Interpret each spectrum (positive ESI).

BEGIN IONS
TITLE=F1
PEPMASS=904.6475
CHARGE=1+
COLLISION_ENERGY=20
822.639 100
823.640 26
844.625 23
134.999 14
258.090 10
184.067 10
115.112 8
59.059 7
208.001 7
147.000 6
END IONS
Precursor loses C2H4O2 to 844.625. By mass alone: 59.059 C2H7N2+. Retention time: 11.9 min.

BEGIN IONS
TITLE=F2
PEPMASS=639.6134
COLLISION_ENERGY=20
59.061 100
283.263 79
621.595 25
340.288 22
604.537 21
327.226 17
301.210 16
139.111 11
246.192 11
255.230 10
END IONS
By mass alone: 59.061 C2H7N2+. Retention time: 11.9 min.

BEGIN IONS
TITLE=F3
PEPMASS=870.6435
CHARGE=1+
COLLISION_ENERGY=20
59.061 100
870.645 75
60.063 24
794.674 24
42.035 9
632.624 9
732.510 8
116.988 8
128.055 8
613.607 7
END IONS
By mass alone: 59.061 C2H7N2+, 42.035 C2H4N+. Retention time: 11.9 min.

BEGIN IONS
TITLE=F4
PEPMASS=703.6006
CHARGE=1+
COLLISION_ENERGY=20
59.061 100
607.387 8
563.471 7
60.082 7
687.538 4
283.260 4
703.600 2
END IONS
Ion formula probably C43H79N2O5+. Another ion of the same compound would help confirm this. Retention time: 11.9 min.
Assigned peaks: 59.061 C2H7N2+; 60.082 C3H10N+; 703.600 C43H79N2O5+ precursor

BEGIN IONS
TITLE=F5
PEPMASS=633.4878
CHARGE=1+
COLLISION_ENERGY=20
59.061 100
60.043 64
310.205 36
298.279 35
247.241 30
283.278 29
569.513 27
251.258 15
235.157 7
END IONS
By mass alone: 60.043 C2H6NO+, 59.061 C2H7N2+. Retention time: 11.9 min.

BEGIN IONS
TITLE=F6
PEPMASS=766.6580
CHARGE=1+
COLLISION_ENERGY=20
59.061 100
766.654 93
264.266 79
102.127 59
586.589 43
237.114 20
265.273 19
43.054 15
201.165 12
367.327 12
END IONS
Precursor loses C6H12O6 to 586.589. By mass alone: 102.127 C6H16N+, 59.061 C2H7N2+, 43.054 C3H7+. Retention time: 12.0 min.

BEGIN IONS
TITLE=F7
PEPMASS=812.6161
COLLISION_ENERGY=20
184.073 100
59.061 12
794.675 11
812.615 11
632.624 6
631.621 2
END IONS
Ion C46H87NO8P+, likely [M+H]+ of C46H86NO8P; structure open. The spectrum may be mixed. Retention time: 12.0 min.
Assigned peaks: 184.073 C5H15NO4P+; 812.615 C46H87NO8P+ precursor

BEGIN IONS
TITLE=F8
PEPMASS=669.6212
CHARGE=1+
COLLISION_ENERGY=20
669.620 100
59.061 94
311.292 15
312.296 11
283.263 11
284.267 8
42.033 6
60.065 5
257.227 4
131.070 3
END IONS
By mass alone: 59.061 C2H7N2+, 42.033 C2H4N+. Retention time: 12.0 min.

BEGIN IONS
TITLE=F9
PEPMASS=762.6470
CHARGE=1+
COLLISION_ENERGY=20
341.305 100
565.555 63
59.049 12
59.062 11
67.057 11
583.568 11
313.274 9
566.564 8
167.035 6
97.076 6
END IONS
Ion formula probably C43H88NO9+. Retention time: 12.0 min.
Assigned peaks: 59.049 C3H7O+; 167.035 C8H7O4+; 313.274 C19H37O3+; 341.305 C21H41O3+; 565.555 C37H73O3+; 566.564 C40H72N+; 583.568 C37H75O4+

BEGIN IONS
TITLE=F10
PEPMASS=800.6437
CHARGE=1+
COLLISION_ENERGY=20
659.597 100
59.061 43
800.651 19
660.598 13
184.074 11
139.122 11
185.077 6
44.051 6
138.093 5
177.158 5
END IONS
By mass alone: 59.061 C2H7N2+, 44.051 C2H6N+. Retention time: 12.0 min.

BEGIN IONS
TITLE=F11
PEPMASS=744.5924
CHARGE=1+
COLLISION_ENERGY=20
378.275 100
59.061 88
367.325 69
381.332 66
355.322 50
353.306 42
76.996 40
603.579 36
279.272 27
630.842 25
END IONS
Ion C42H83NO7P+, likely [M+H]+ of C42H82NO7P; structure open. Class: Glycerophospholipids. Retention time: 12.0 min.
Assigned peaks: 353.306 C22H41O3+; 355.322 C22H43O3+; 381.332 C24H45O3+; 603.579 C37H80O3P+

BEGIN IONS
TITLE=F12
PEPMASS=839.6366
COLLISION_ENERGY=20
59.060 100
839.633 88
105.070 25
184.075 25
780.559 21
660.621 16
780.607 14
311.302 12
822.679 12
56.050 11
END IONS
Precursor loses C3H9N to 780.559. By mass alone: 59.060 C2H7N2+, 56.050 C3H6N+. Retention time: 12.0 min.

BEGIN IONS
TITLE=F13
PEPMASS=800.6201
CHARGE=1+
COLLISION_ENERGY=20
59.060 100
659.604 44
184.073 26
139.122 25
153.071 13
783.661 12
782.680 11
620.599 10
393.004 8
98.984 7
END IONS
Precursor loses C2H8NO4P to 659.604. By mass alone: 59.060 C2H7N2+. The spectrum may be mixed. Retention time: 12.1 min.

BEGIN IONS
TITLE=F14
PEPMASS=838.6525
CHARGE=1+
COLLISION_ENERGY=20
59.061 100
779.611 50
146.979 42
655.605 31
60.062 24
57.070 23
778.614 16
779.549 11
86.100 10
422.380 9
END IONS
By mass alone: 59.061 C2H7N2+, 57.070 C4H9+. Retention time: 12.1 min.

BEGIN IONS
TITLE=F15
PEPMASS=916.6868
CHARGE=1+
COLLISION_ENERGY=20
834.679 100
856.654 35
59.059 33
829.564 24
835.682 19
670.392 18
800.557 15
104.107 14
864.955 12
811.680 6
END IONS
By mass alone: 104.107 C5H14NO+, 59.059 C2H7N2+. Retention time: 12.1 min.

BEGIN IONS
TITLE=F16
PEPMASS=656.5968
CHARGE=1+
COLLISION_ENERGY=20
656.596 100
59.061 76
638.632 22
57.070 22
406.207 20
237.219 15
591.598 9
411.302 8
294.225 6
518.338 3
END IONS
By mass alone: 59.061 C2H7N2+, 57.070 C4H9+. Retention time: 12.1 min.

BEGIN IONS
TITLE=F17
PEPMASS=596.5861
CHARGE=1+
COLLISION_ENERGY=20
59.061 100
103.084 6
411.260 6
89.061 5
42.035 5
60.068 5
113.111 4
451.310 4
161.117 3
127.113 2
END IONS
By mass alone: 89.061 C4H9O2+, 59.061 C2H7N2+. Formula candidates: C40H74N3+ 0.15. Retention time: 12.1 min.

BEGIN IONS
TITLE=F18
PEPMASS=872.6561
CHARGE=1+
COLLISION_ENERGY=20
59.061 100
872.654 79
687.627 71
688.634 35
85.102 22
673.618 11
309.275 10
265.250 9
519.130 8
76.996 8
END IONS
By mass alone: 85.102 C6H13+, 59.061 C2H7N2+. Retention time: 12.1 min.

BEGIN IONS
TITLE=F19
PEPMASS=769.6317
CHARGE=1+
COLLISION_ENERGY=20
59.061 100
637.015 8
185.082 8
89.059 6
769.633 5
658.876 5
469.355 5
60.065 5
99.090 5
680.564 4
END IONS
By mass alone: 89.059 C4H9O2+, 59.061 C2H7N2+. Retention time: 12.1 min.

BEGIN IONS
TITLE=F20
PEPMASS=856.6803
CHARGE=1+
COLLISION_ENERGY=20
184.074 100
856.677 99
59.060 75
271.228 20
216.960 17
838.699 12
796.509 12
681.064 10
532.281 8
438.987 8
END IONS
Ion formula probably C49H95NO8P+. Retention time: 12.2 min.

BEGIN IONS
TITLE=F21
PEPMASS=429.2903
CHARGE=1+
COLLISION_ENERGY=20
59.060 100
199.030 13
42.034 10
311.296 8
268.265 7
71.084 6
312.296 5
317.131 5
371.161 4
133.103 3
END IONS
By mass alone: 71.084 C5H11+, 59.060 C2H7N2+, 42.034 C2H4N+. Retention time: 12.2 min.

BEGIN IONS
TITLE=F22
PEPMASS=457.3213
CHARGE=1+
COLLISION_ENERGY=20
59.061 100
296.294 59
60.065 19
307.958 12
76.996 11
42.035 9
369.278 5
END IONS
By mass alone: 59.061 C2H7N2+, 42.035 C2H4N+. Retention time: 12.2 min.

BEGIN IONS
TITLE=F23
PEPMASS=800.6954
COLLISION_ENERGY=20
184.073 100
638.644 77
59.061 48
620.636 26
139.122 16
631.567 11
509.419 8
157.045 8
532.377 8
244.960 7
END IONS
Precursor loses C6H10O5 to 638.644. By mass alone: 59.061 C2H7N2+. The spectrum may be mixed. Retention time: 12.2 min.

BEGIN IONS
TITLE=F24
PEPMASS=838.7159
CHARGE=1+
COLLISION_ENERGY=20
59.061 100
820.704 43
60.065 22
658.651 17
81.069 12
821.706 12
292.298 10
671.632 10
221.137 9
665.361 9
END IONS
Precursor loses H2O to 820.704, C6H12O6 to 658.651. By mass alone: 59.061 C2H7N2+. Retention time: 12.2 min.

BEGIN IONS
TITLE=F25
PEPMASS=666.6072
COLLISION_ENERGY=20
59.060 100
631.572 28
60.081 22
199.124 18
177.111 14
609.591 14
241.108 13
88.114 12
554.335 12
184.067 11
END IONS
Precursor loses H2O + NH3 to 631.572. By mass alone: 88.114 C5H14N+, 60.081 C3H10N+, 59.060 C2H7N2+. Retention time: 12.2 min.

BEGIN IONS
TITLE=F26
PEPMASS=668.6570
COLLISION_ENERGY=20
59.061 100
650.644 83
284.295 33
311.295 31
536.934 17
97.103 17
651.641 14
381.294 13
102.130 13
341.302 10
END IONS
Ion formula probably C42H86NO4+. Retention time: 12.2 min.

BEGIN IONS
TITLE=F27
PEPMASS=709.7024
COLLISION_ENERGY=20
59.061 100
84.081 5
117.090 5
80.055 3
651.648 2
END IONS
By mass alone: 59.061 C2H7N2+. Formula candidates: C48H89N2O+ 0.13. Retention time: 12.3 min.

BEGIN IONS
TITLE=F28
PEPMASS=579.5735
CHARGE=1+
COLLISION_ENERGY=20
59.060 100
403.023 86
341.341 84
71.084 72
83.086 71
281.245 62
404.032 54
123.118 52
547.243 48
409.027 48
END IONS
By mass alone: 123.118 C9H15+, 83.086 C6H11+, 71.084 C5H11+, 59.060 C2H7N2+. Retention time: 12.5 min.

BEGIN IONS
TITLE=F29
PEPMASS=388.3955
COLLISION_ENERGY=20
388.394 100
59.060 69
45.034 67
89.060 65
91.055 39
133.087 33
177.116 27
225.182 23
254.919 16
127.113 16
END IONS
By mass alone: 89.060 C4H9O2+, 59.060 C2H7N2+, 45.034 C2H5O+. Often a marker: 89.060 (polyethylene glycol unit); isomers are possible. The spectrum may be mixed. Retention time: 12.6 min.

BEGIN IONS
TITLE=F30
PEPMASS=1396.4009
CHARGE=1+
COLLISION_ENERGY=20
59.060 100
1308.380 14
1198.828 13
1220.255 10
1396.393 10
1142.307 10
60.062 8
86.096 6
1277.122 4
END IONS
By mass alone: 86.096 C5H12N+, 59.060 C2H7N2+. Retention time: 12.9 min.

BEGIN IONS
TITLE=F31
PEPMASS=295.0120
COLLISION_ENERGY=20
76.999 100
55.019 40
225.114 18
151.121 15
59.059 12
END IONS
By mass alone: 59.059 C2H7N2+, 55.019 C3H3O+. Formula candidates: C11H8N2O6P+ 0.34. Retention time: 13.5 min.

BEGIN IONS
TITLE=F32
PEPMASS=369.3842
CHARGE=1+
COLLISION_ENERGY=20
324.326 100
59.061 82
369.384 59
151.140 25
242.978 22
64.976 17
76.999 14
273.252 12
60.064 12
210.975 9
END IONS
Ion formula probably C23H49N2O+. The spectrum may be mixed. Retention time: 14.4 min.
Assigned peaks: 59.061 C2H7N2+; 324.326 C21H42NO+ (C2H7N lost); 369.384 C23H49N2O+ precursor
Ranked candidates for C23H48N2O [M+H]+: Stearamidopropyl dimethylamine, CCCCCCCCCCCCCCCCCC(=O)NCCCN(C)C 46%; none of these 54%

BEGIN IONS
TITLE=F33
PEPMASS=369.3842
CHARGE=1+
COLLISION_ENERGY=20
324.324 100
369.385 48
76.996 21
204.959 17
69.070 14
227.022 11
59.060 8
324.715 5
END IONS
Ion formula probably C23H49N2O+. The spectrum may be mixed. Retention time: 16.7 min.
Assigned peaks: 59.060 C2H7N2+; 69.070 C5H9+; 324.324 C21H42NO+ (C2H7N lost); 369.385 C23H49N2O+ precursor
Ranked candidates for C23H48N2O [M+H]+: Stearamidopropyl dimethylamine, CCCCCCCCCCCCCCCCCC(=O)NCCCN(C)C 30%; N-[3-(dimethylamino)propyl]-16-methylheptadecanamide, CC(C)CCCCCCCCCCCCCCC(=O)NCCCN(C)C 11%; none of these 59%

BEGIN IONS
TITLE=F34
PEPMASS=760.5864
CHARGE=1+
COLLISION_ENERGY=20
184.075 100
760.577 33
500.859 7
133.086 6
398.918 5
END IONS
Ion C42H83NO8P+, likely [M+H]+ of C42H82NO8P; structure open. Class: Glycerophospholipids. Retention time: 18.3 min.

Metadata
Species named by the depositors: Mesocricetus auratus
Mass spectrometer: Agilent 6545 QTOF
Sample: material: Brain; chromatography: Reversed phase; Agilent InfinityLab Poroshell 120 EC-C18 (100 x 3mm,2.7um)
Dataset: Advanced Lipidomics Using UHPLC-ESI-QTOF-MS/MS Reveals Novel Lipids in Hibernating Syrian Hamsters
Repository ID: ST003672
